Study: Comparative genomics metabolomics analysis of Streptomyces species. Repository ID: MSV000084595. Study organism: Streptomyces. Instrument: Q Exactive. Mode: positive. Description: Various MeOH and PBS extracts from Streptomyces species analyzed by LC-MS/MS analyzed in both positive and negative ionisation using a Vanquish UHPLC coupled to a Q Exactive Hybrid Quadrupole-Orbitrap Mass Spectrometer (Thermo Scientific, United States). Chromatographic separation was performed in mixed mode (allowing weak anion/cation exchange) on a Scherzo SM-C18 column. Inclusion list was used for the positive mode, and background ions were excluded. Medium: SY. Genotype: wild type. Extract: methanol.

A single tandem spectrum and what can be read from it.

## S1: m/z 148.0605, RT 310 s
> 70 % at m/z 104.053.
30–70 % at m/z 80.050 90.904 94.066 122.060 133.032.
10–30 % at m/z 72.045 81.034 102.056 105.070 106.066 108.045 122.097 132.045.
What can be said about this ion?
C5H10NO4+; most likely C5H9NO4 as [M+H]+. No structure assigned. Some main peaks are unassigned, so the spectrum may be mixed.
